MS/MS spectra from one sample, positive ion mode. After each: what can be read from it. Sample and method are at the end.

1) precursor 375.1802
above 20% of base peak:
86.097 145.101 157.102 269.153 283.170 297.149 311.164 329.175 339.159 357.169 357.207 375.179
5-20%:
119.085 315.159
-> Precursor loses CH2O2 to 329.175, C2H4O2 to 315.159, CH2O2 + H2O to 311.164. Fragments with one fitting formula: 119.085 C9H11+, 86.097 C5H12N+. Often a marker: 86.097 (leucine or isoleucine immonium); isomers are possible. It comes off at 456 s.

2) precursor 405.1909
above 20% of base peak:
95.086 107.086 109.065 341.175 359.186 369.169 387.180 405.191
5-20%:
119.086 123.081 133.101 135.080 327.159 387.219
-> C22H29O7+; most likely C22H28O7 as [M+H]+. No structure assigned. It comes off at 457 s.
Peak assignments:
- 95.086 C7H11+
- 107.086 C8H11+
- 109.065 C7H9O+
- 119.086 C9H11+
- 123.081 C8H11O+
- 133.101 C10H13+
- 135.080 C9H11O+
- 327.159 C20H23O4+ (C2H6O3 lost)
- 341.175 C21H25O4+ (CH2O2 + H2O lost)
- 359.186 C21H27O5+ (CH2O2 lost)
- 405.191 C22H29O7+ (precursor)

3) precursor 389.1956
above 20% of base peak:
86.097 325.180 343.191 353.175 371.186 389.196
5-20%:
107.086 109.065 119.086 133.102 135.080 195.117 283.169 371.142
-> Precursor loses H2O to 371.186, 2 H2O to 353.175, CH2O2 to 343.191, CH2O2 + H2O to 325.180. Fragments with one fitting formula: 133.102 C10H13+, 119.086 C9H11+, 109.065 C7H9O+, 107.086 C8H11+, 86.097 C5H12N+. Often a marker: 86.097 (leucine or isoleucine immonium); isomers are possible. It comes off at 459 s.

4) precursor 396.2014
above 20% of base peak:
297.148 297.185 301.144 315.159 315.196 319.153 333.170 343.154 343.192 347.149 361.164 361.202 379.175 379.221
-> C20H30NO7+; most likely C20H26O7 as [M+NH4]+. No structure assigned. It comes off at 461 s.
Peak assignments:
- 301.144 C18H21O4+ (C2H9NO3 lost)
- 315.159 C19H23O4+ (CH7NO3 lost)
- 333.170 C19H25O5+ (CH5NO2 lost)
- 347.149 C19H23O6+ (CH7NO lost)

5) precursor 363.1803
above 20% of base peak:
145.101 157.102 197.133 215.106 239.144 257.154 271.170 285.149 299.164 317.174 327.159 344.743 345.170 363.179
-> Precursor loses H2O to 345.170, 2 H2O to 327.159, CH2O2 + H2O to 299.164. It comes off at 462 s.

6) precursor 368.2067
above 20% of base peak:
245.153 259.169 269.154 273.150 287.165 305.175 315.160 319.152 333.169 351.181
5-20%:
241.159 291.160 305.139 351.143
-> C19H30NO6+; most likely C19H26O6 as [M+NH4]+. No structure assigned. It comes off at 462 s.
Peak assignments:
- 241.159 C17H21O+
- 259.169 C17H23O2+
- 269.154 C18H21O2+ (CH9NO4 lost)
- 273.150 C17H21O3+ (C2H9NO3 lost)
- 287.165 C18H23O3+ (CH7NO3 lost)
- 291.160 C17H23O4+ (C2H7NO2 lost)
- 305.139 C17H21O5+ (C2H9NO lost)
- 305.175 C18H25O4+ (CH5NO2 lost)
- 315.160 C19H23O4+ (2 H2O + NH3 lost)
- 351.181 C19H27O6+ (NH3 lost)

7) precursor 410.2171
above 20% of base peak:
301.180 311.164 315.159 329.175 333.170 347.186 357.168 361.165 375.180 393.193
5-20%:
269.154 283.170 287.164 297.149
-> C21H32NO7+; most likely C21H28O7 as [M+NH4]+. No structure assigned. It comes off at 463 s.
Peak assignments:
- 269.154 C18H21O2+
- 283.170 C19H23O2+
- 287.164 C18H23O3+
- 297.149 C19H21O3+
- 301.180 C19H25O3+
- 311.164 C20H23O3+ (CH9NO4 lost)
- 315.159 C19H23O4+ (C2H9NO3 lost)
- 329.175 C20H25O4+ (CH7NO3 lost)
- 333.170 C19H25O5+ (C2H7NO2 lost)
- 347.186 C20H27O5+ (CH5NO2 lost)
- 393.193 C21H29O7+ (NH3 lost)

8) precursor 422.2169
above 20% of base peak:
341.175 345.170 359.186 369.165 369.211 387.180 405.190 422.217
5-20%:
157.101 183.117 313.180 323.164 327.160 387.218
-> C22H32NO7+; most likely C22H28O7 as [M+NH4]+. No structure assigned. It comes off at 467 s.

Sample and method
Source given for the study: environmental samples
Instrument: Q Exactive
Preparation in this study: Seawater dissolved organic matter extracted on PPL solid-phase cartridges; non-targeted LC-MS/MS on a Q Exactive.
Sample metadata: setting: California Current Ecosystem, summer 2019; material: seawater dissolved organic matter, PPL extract; extract: PPL solid-phase extraction
Project: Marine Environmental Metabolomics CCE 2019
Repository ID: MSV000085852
